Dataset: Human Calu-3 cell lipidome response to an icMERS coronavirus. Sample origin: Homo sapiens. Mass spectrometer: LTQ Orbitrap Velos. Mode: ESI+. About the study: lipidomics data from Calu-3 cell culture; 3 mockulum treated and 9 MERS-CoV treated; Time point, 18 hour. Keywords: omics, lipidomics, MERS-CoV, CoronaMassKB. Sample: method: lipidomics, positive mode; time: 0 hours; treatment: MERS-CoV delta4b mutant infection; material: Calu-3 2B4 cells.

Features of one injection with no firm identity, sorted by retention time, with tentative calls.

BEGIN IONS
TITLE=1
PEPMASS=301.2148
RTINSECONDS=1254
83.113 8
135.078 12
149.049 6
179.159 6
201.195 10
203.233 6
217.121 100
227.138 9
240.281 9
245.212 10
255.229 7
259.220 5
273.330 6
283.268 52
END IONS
The ion is C20H29O2+. A better scan would help confirm this.

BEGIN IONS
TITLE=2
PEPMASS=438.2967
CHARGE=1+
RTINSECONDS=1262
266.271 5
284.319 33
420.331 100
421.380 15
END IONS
The ion is C21H45NO6P+. A better scan would help confirm this. Much of the strong signal is not assigned to this ion.

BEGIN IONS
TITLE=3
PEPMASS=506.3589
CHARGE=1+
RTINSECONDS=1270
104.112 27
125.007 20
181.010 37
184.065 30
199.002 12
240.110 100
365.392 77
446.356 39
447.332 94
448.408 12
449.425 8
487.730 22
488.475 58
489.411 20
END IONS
The ion is C26H53NO6P+. A better scan would help confirm this.

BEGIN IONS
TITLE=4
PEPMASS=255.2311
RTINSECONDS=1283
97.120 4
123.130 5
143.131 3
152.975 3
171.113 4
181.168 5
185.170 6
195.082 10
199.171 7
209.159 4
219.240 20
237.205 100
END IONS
The ion is C16H31O2+. A better scan would help confirm this. Much of the strong signal is not assigned to this ion.

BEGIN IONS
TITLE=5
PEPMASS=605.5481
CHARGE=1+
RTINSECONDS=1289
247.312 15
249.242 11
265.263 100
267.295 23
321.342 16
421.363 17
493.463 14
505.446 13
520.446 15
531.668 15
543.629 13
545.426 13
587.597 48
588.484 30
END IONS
The ion is C39H73O4+. A better scan would help confirm this. Much of the strong signal is not assigned to this ion.

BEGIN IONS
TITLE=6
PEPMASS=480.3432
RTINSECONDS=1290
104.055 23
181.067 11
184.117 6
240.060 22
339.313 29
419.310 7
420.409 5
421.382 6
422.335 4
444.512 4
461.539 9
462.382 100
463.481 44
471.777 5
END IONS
The ion is C24H51NO6P+. A better scan would help confirm this. Much of the strong signal is not assigned to this ion.

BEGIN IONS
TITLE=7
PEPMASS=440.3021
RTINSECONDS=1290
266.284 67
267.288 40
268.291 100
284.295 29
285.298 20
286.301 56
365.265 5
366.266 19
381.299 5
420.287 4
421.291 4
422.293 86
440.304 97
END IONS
Best ion formula, uncertain: C21H45NO6P+. What was isolated is the M+2 isotope of that ion.

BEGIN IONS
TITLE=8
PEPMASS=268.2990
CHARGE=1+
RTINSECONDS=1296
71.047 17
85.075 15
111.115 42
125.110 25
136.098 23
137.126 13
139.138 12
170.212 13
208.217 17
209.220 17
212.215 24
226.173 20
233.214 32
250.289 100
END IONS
Best ion formula, uncertain: C18H38N+. Much of the strong signal is not assigned to this ion.
